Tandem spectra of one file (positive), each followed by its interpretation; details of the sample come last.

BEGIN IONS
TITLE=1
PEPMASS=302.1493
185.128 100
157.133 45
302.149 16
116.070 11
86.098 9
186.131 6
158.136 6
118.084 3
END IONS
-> Tentative composition C16H20N3O3+. This ion alone may not settle the call. tR 122 s.

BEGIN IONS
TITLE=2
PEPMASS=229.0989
229.099 100 C10H17N2O2S+ precursor
181.096 67 C9H13N2O2+ loss of CH4S
182.099 5
212.035 5
125.069 4
153.101 2
201.119 2
END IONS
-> [M+H]+ of C10H16N2O2S; a weak lead is cyclo(methionylpropyl), CSCCC1NC(=O)C2CCCN2C1=O or something close to it. tR 130 s.
Chance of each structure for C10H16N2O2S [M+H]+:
  cyclo(methionylpropyl), CSCCC1NC(=O)C2CCCN2C1=O 56%
  other 44%

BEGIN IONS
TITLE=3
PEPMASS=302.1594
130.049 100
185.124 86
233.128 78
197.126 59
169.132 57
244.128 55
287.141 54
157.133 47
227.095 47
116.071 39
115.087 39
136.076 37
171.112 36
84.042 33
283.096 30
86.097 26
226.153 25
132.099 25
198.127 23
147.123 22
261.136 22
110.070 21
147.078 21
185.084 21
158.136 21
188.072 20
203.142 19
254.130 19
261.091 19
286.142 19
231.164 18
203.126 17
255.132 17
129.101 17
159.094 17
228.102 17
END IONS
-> Fragments with one fitting formula: 116.071 C5H10NO2+, 115.087 C5H11N2O+, 86.097 C5H12N+. Often a marker: 86.097 (leucine or isoleucine immonium); isomers are possible. No confident formula. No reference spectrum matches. tR 131 s.

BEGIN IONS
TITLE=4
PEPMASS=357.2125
129.101 100 C6H13N2O+
261.143 60 C11H21N2O5+ loss of C5H8N2
242.153 56
148.061 52 C5H10NO4+
86.096 44 C5H12N+
226.116 40
228.161 37
183.137 34 C11H19O2+
106.049 30 C3H8NO3+
215.142 26
243.134 25 C11H19N2O4+
185.131 24 C14H17+
157.131 23
339.216 21
130.049 20 C5H8NO3+
150.054 20 C8H8NO2+
197.128 19 C10H17N2O2+
227.142 19
225.111 19
251.164 17
185.166 17 C10H21N2O+
244.128 16 C10H18N3O4+
235.123 15
258.144 15 C11H20N3O4+ loss of C5H9NO
340.203 15
181.096 15 C9H13N2O2+
228.103 15 C14H14NO2+
247.106 14
242.119 14 C15H16NO2+
294.188 14
156.074 14
351.198 14
167.080 14 C8H11N2O2+
311.186 14
87.103 14
181.057 14
END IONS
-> Likely formula C16H28N4O5 ([M+H]+, ion C16H29N4O5+). A better scan would help confirm this. tR 133 s.
Chance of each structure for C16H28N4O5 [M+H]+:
  Pro-Gln-Ile, CCC(C)C(NC(=O)C(CCC(N)=O)NC(=O)C1CCCN1)C(=O)O 14%
  other 86%

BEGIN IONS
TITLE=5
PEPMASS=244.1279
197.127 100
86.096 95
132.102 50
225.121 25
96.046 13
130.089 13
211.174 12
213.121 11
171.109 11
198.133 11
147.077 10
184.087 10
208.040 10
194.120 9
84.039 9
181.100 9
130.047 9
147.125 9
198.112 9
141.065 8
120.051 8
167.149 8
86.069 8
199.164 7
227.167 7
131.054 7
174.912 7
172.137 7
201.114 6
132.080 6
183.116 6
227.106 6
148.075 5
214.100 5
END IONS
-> Ion formula C10H18N3O4+; adduct and structure open. tR 135 s.

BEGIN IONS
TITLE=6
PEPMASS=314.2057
314.206 100 C15H28N3O4+ precursor
201.122 93 C9H17N2O3+
197.128 43 C10H17N2O2+
195.112 33 C10H15N2O2+
155.117 13 C8H15N2O+
169.132 11 C9H17N2O+
202.126 9
167.117 9 C9H15N2O+
112.112 9 C7H14N+
240.134 7 C11H18N3O3+ loss of C4H10O
196.115 7
272.136 6
139.122 5 C8H15N2+
229.154 5 C11H21N2O3+ loss of C4H7NO
129.100 4
284.192 4
102.055 3
84.043 3
98.097 3
198.131 3
END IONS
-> Likely formula C15H27N3O4 ([M+H]+, ion C15H28N3O4+). tR 137 s.

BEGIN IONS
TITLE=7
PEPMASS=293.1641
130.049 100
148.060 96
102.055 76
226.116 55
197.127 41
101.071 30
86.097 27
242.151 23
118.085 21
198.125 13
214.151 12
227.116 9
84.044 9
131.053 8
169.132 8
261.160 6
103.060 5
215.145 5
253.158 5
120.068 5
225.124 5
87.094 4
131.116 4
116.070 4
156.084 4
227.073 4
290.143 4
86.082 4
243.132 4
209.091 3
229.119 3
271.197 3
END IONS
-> Fragments with one fitting formula: 118.085 C5H12NO2+, 102.055 C4H8NO2+, 101.071 C4H9N2O+, 86.097 C5H12N+. Often a marker: 86.097 (leucine or isoleucine immonium); isomers are possible. Formula candidates: C11H25N4O3S+ (97% of fragment height). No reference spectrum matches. tR 140 s.

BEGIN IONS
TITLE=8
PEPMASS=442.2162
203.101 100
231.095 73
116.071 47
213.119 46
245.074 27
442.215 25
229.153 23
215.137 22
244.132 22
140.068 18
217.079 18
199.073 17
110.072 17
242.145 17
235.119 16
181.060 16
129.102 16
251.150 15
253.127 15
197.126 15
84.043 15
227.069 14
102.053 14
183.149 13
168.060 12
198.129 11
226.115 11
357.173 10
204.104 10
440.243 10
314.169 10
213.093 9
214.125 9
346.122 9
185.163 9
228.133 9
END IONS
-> Fragments with one fitting formula: 116.071 C5H10NO2+, 102.053 C4H8NO2+. No confident formula. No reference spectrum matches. tR 143 s.

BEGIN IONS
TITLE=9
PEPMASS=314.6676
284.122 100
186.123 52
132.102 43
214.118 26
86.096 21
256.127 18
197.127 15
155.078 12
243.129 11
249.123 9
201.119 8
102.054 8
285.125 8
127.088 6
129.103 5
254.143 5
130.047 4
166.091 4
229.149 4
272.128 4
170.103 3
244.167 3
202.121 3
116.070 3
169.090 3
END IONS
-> Fragments with one fitting formula: 102.054 C4H8NO2+, 86.096 C5H12N+. Often a marker: 86.096 (leucine or isoleucine immonium); isomers are possible. No confident formula. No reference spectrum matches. tR 145 s.

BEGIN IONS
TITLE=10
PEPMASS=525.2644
244.128 100 C10H18N3O4+
314.168 33
217.119 19
316.185 19
523.246 11
183.147 11
229.156 10
245.122 9
227.103 8
169.134 8 C9H17N2O+
86.097 8 C5H12N+
523.293 7
197.128 7 C10H17N2O2+
185.092 7 C8H13N2O3+
129.104 7 C6H13N2O+
341.213 6
315.169 6
147.078 6 C5H11N2O3+
215.132 6
261.128 6
166.049 6 C8H8NO3+
232.127 6 C9H18N3O4+
213.160 6 C11H21N2O2+
229.115 6 C5H17N4O6+
244.165 6 C11H22N3O3+
312.189 6
200.137 5
211.139 5 C6H19N4O4+
230.116 5 C14H16NO2+
230.154 5 C15H20NO+
286.179 5
379.195 5
185.167 5
148.056 5
156.074 5
281.112 5
END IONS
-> Likely formula C23H36N6O8 ([M+H]+, ion C23H37N6O8+). A better scan would help confirm this. tR 146 s.

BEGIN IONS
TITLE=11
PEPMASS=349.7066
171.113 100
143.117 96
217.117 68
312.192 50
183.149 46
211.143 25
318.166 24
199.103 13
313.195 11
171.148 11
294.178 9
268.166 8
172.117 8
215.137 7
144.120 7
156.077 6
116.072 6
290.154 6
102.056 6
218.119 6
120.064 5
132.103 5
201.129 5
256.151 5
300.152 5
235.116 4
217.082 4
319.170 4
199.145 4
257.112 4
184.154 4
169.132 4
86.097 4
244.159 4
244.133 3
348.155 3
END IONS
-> Fragments with one fitting formula: 132.103 C6H14NO2+, 120.064 C4H10NO3+, 116.072 C5H10NO2+, 102.056 C4H8NO2+. No confident formula. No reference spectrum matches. tR 146 s.

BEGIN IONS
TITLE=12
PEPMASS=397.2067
229.153 100 C11H21N2O3+
351.202 72 C17H27N4O4+ loss of CH2O2
397.206 48 C18H29N4O6+ precursor
284.196 40 C14H26N3O3+
266.112 34 C12H16N3O4+
244.128 23 C10H18N3O4+
379.198 23 C18H27N4O5+ loss of H2O
183.148 16 C10H19N2O+
352.200 15
171.111 14 C8H15N2O2+
183.077 11 C8H11N2O3+
116.070 11 C5H10NO2+
245.112 8 C10H17N2O5+
230.159 8
332.209 7
267.117 6
143.118 5 C7H15N2O+
215.141 5
86.097 5 C5H12N+
147.113 5 C6H15N2O2+
110.072 4
227.104 4
209.142 4
350.226 4
250.159 4
201.122 3
285.200 3
120.076 3
147.074 3
185.171 3
156.082 3
END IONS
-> Likely formula C18H28N4O6 ([M+H]+, ion C18H29N4O6+). tR 148 s.
Chance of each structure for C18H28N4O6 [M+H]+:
  CCC(C)C(NC(=O)C1CCCN1C(=O)CNC(=O)C1CCC(=O)N1)C(=O)O (in silico) 6%
  CC(C)CC(NC(=O)C1CCCN1C(=O)CNC(=O)C1CCC(=O)N1)C(=O)O (in silico) 4%
  other 90%

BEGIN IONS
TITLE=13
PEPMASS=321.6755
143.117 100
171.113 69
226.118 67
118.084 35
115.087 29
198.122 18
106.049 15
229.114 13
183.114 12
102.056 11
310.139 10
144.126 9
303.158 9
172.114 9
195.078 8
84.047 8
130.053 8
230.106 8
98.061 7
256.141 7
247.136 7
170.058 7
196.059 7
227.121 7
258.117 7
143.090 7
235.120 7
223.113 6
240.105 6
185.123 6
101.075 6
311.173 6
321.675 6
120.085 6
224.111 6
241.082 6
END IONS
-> Fragments with one fitting formula: 118.084 C5H12NO2+, 115.087 C5H11N2O+, 106.049 C3H8NO3+, 102.056 C4H8NO2+, 98.061 C5H8NO+. No confident formula. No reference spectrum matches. tR 151 s.

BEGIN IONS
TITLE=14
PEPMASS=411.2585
411.259 100 C20H35N4O5+ precursor
215.138 92 C10H19N2O3+
195.112 74 C10H15N2O2+
197.127 45 C10H17N2O2+
298.174 29 C14H24N3O4+
169.133 24 C9H17N2O+
167.118 22 C9H15N2O+
139.122 17 C8H15N2+
229.152 15 C11H21N2O3+
181.097 14 C9H13N2O2+
216.143 12
196.114 10
153.102 9 C8H13N2O+
213.118 8 C5H17N4O5+
116.067 8
409.240 8
294.176 6
104.053 5
244.125 5
213.163 5 C16H21+
185.164 5 C10H21N2O+
211.140 5 C6H19N4O4+
393.244 5
132.101 5 C6H14NO2+
118.085 5 C5H12NO2+
173.091 4 C7H13N2O3+
183.153 4
365.261 4
129.103 4 C6H13N2O+
280.149 4
244.163 3
141.137 3
170.137 3
201.122 3
279.105 3
365.243 3
END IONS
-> Likely formula C20H34N4O5 ([M+H]+, ion C20H35N4O5+). tR 152 s.

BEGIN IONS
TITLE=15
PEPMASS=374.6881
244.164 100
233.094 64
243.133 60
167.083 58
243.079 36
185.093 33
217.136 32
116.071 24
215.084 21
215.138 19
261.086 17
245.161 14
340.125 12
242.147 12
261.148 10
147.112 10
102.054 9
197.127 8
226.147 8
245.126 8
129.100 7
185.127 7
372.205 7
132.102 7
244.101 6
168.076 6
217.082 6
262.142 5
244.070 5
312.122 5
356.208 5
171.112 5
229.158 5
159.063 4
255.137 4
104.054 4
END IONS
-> Fragments with one fitting formula: 116.071 C5H10NO2+, 102.054 C4H8NO2+. No confident formula. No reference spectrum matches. tR 153 s.

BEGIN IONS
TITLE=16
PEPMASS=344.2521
213.158 100 C11H21N2O2+
185.163 46 C10H21N2O+
344.253 26 C17H34N3O4+ precursor
342.236 18
214.161 12
231.167 12 C11H23N2O3+
229.152 12 C11H21N2O3+
86.097 6 C5H12N+
186.167 5
132.102 4 C6H14NO2+
342.196 4
116.070 4
211.143 4
END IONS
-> [M+H]+ of C17H33N3O4; a weak lead is Ile-Val-Leu, CCC(C)C(N)C(=O)NC(C(=O)NC(CC(C)C)C(=O)O)C(C)C or something close to it. tR 159 s.

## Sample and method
Organism: Staphylococcus warneri
Instrument: maXis
Sample metadata: extract: methanol; medium: Tryptic Soy Broth; setting: healthy human skin isolate; material: bacterial culture supernatant extract
Data set: Staphylococcus healthy skin isolates
